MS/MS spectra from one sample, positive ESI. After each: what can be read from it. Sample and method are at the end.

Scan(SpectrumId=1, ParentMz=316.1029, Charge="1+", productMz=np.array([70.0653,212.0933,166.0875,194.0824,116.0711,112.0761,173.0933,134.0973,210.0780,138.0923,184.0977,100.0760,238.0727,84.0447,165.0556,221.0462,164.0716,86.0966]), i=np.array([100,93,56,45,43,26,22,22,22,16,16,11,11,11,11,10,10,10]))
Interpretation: The ion is C13H18NO8+. A better scan would help confirm this. tR 107 s.

Scan(SpectrumId=2, ParentMz=373.2082, Charge="1+", productMz=np.array([126.0911,84.0805,161.0921,156.0653,213.1237,144.0655,134.0966,84.0442,70.0649,143.0815,130.0493,100.0755,134.0599,226.0708,115.0865,72.0805,166.0865,180.0650]), i=np.array([100,56,31,24,16,12,11,9,7,5,4,4,4,3,3,3,3,3]), ann=["C7H12NO+","C5H10N+","C6H13N2O3+","C7H10NO3+","C10H17N2O3+ loss of C6H12N2O3","C6H10NO3+","C9H12N+","C4H6NO+","C4H8N+","C6H11N2O2+","C5H8NO3+","C5H10NO+","","","","","",""])
Interpretation: Likely formula C16H28N4O6 ([M+H]+, ion C16H29N4O6+). Class: Carboxylic acids and derivatives. Estimated probability 0.81. tR 109 s.
Structure candidates for C16H28N4O6 [M+H]+, most likely first: (Ac)2-Lys-Ala-Ala, CC(=O)NCCCCC(NC(C)=O)C(=O)NC(C)C(=O)NC(C)C(=O)O (0.38); not listed (0.62)

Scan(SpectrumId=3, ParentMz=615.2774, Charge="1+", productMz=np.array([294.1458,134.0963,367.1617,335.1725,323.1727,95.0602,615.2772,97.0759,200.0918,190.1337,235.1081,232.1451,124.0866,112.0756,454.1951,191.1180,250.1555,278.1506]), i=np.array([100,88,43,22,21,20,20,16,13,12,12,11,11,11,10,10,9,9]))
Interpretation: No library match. Formula: undetermined. Low-mass fragments fit 134.0963 C9H12N+, 124.0866 C6H10N3+, 112.0756 C6H10NO+, 97.0759 C5H9N2+, 95.0602 C5H7N2+. tR 114 s.

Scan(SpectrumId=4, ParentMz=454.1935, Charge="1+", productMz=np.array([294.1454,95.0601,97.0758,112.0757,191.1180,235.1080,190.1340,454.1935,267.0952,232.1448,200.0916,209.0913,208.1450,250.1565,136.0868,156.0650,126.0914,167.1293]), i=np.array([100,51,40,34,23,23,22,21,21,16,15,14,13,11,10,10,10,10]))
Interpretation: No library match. Tentative formulas, best first: C19H28N5O8+ 0.11. Low-mass fragments fit 156.0650 C7H10NO3+, 136.0868 C7H10N3+, 126.0914 C7H12NO+, 112.0757 C6H10NO+, 97.0758 C5H9N2+, 95.0601 C5H7N2+. tR 114 s.

Scan(SpectrumId=5, ParentMz=419.2139, Charge="1+", productMz=np.array([148.0969,187.1444,86.0962,102.0913,101.0708,170.0814,102.0549,212.1034,72.0805,203.1033,272.1249,140.0708,84.0443,74.0599,213.0872,161.0924,168.0654,134.0964]), i=np.array([100,74,48,36,30,29,25,23,21,20,20,20,20,19,18,17,15,14]), ann=["C6H14NO3+","C9H19N2O2+","C5H12N+","C5H12NO+","C4H9N2O+","C8H12NO3+","C4H8NO2+","C9H14N3O3+","C4H10N+","C8H15N2O4+","C13H20O6+•","C7H10NO2+","C4H6NO+","C3H8NO+","C9H13N2O4+","C6H13N2O3+","C8H10NO3+","C9H12N+"])
Interpretation: Ion formula probably C17H31N4O8+. This ion alone may not settle the call. Estimated probability 0.89. tR 115 s.

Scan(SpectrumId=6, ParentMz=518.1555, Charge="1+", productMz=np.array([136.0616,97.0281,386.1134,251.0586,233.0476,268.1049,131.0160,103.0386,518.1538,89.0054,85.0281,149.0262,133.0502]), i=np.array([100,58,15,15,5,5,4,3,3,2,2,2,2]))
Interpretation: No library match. Formula: undetermined. Losses from the precursor: C5H8O4 to 386.1134. Low-mass fragments fit 136.0616 C5H6N5+, 97.0281 C5H5O2+. Commonly read as 136.0616 (protonated adenine), though other structures fit. tR 116 s.

Scan(SpectrumId=7, ParentMz=347.0341, Charge="1+", productMz=np.array([217.9920,186.0197,152.0317,347.0358,184.0042,84.0804,214.1439,217.0973,134.0964,86.0964,305.0254,140.0696,129.1019,130.0496,259.0180,108.0421,135.0986,128.0708]), i=np.array([100,39,38,30,27,14,14,13,13,12,12,12,11,10,9,6,5,5]), ann=["C5H9NNaO3S2+ loss of C5H7NO3","C5H9NNaO3S+ loss of C5H7NO3S","C5H7NNaO3+ loss of C5H9NO3S2","precursor","C5H7NNaO3S+ loss of C5H9NO3S","C5H10N+","","","C9H12N+","C5H12N+","C10H13N2O5S2+ loss of H3NaO","C7H10NO2+","C6H13N2O+","C5H8NO3+","C7H12N2NaO3S2+ loss of C3H4O3","C4H7NNaO+","","C6H10NO2+"])
Interpretation: Tentatively N,N'-Diacetyl-L-cystine, CC(=O)NC(CSSCC(NC(C)=O)C(=O)O)C(=O)O (C10H16N2O6S2, [M+Na]+). Class: Carboxylic acids and derivatives. Estimated probability 0.67. tR 118 s.
Structure candidates for C10H16N2O6S2 [M+Na]+, most likely first: N,N'-Diacetyl-L-cystine, CC(=O)NC(CSSCC(NC(C)=O)C(=O)O)C(=O)O (0.67); not listed (0.33)

Scan(SpectrumId=8, ParentMz=242.0483, productMz=np.array([61.0104,166.0499,94.0649,138.0548,112.0391,92.0491,196.0254,122.0598,84.0806,124.0392,84.0441,150.0548,70.0648,83.0600,68.0492,129.1017,86.0961,106.0480]), i=np.array([100,26,21,20,15,14,14,7,7,6,6,6,6,5,5,5,5,5]), ann=["C2H5S+ loss of C8H7NO4","C8H8NO3+ loss of C2H4OS","C6H8N+ loss of C4H4O4S","C7H8NO2+ loss of C3H4O2S","C5H6NO2+ loss of C5H6O2S","C6H6N+ loss of C4H6O4S","","C7H8NO+ loss of C3H4O3S","","C6H6NO2+ loss of C4H6O2S","C4H6NO+ loss of C6H6O3S","C8H8NO2+ loss of C2H4O2S","C4H8N+ loss of C6H4O4S","","C4H6N+ loss of C6H6O4S","","",""])
Interpretation: Ion formula probably C10H12NO4S+. Estimated probability 0.80. tR 119 s.

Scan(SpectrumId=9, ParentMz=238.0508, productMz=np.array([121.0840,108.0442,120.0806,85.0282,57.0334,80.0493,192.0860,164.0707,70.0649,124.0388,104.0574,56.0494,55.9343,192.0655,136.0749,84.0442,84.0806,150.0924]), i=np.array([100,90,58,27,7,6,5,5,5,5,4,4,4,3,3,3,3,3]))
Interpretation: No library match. Formula: undetermined. Low-mass fragments fit 85.0282 C4H5O2+, 80.0493 C5H6N+, 70.0649 C4H8N+, 57.0334 C3H5O+. tR 121 s.

Scan(SpectrumId=10, ParentMz=221.0956, productMz=np.array([56.0493,86.0598,88.0213,144.0655,134.0269,98.0598]), i=np.array([100,54,38,20,16,14]), ann=["C3H6N+ loss of C5H11NO3S","C4H8NO+ loss of C4H9NO2S","C3H6NS+ loss of C5H11NO3","C6H10NO3+ loss of C2H7NS","C4H8NO2S+ loss of C4H9NO","C5H8NO+ loss of C3H9NO2S"])
Interpretation: Likely formula C8H16N2O3S ([M+H]+, ion C8H17N2O3S+). Class: Carboxylic acids and derivatives. Estimated probability 0.89. tR 123 s.
Structure candidates for C8H16N2O3S [M+H]+, most likely first: S-(2-acetamidoethyl)-homocysteine, CC(=O)NCCSCCC(N)C(=O)O (0.22); CC(=O)NC(CCSCCN)C(=O)O (in silico) (0.11); not listed (0.67)

Scan(SpectrumId=11, ParentMz=555.1795, Charge="1+", productMz=np.array([166.0543,168.0668,406.1321,342.1325,232.0659,74.0237,150.0595,75.0266,84.0448,216.0706,296.1272,473.1760,241.0819,149.0276,295.0968,102.0555,537.1741,223.0725]), i=np.array([100,42,31,23,22,20,19,19,17,17,17,16,13,11,10,10,9,8]), ann=["","","","","C5H14NO9+","C2H4NO2+","","C3H7S+","C4H6NO+","C5H14NO8+","","","","","","C4H8NO2+","",""])
Interpretation: Likely formula C20H34N4O10S2 ([M+H]+, ion C20H35N4O10S2+). Class: Carboxylic acids and derivatives. Estimated probability 0.93. tR 123 s.

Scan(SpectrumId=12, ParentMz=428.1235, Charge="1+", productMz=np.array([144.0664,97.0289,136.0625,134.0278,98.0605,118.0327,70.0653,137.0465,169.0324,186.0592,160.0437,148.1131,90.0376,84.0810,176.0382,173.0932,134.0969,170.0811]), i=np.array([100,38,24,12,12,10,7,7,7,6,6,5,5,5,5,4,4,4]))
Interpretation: Likely formula C16H21N5O7S ([M+H]+, ion C16H22N5O7S+). tR 124 s.

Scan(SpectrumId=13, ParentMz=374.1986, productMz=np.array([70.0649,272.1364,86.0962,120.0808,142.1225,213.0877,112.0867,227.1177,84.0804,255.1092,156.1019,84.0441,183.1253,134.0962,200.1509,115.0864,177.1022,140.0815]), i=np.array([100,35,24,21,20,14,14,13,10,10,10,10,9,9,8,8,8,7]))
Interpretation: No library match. Formula: undetermined. Low-mass fragments fit 156.1019 C8H14NO2+, 142.1225 C8H16NO+, 140.0815 C6H10N3O+, 134.0962 C9H12N+, 120.0808 C8H10N+, 115.0864 C5H11N2O+, 112.0867 C5H10N3+, 86.0962 C5H12N+, 84.0804 C5H10N+, 84.0441 C4H6NO+, 70.0649 C4H8N+. Commonly read as 120.0808 (phenylalanine immonium), 86.0962 (leucine or isoleucine immonium), 70.0649 (proline immonium), though other structures fit. tR 125 s.

Scan(SpectrumId=14, ParentMz=296.1609, Charge="1+", productMz=np.array([237.1239,209.0924,296.1615,163.0866,191.1184,236.0917,254.1497,70.0649,84.0807,134.0962,178.0730,97.0754,208.1453,71.0083,183.1142,85.0283,86.0963,114.0909]), i=np.array([100,64,48,14,13,12,11,9,9,8,5,5,5,5,5,5,4,4]), ann=["C12H17N2O3+ loss of C2H5NO","C10H13N2O3+ loss of C4H9NO","precursor","C9H11N2O+ loss of C5H11NO3","C11H15N2O+ loss of C3H7NO3","C12H14NO4+ loss of C2H8N2","C12H20N3O3+ loss of C2H2O","C4H8N+","C5H10N+","C9H12N+ loss of C5H10N2O4","","C5H9N2+ loss of C9H13NO4","","","","C4H5O2+","C5H12N+","C6H12NO+ loss of C8H10N2O3"])
Interpretation: Ion formula probably C14H22N3O4+. This ion alone may not settle the call. Estimated probability 0.59. tR 129 s.

Scan(SpectrumId=15, ParentMz=359.0671, productMz=np.array([129.1021,84.0805,134.0962,72.0805,86.0962,70.0649,183.1496,228.1716,271.0808,84.0438,112.0754,126.0916,101.1069,130.0492]), i=np.array([100,84,17,17,14,11,10,5,5,4,4,4,3,3]), ann=["C6H13N2O+","C5H10N+","C9H12N+","C4H10N+","C5H12N+","C4H8N+","C10H19N2O+ loss of C2HKO5S","","","C4H6NO+","","","",""])
Interpretation: Likely formula C12H20N2O6S ([M+K]+, ion C12H20KN2O6S+). Class: Carboxylic acids and derivatives. This ion alone may not settle the call. Estimated probability 0.81. tR 129 s.

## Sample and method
Source: Amycolatopsis japonicum
Acquired on: Orbitrap ID-X
Preparation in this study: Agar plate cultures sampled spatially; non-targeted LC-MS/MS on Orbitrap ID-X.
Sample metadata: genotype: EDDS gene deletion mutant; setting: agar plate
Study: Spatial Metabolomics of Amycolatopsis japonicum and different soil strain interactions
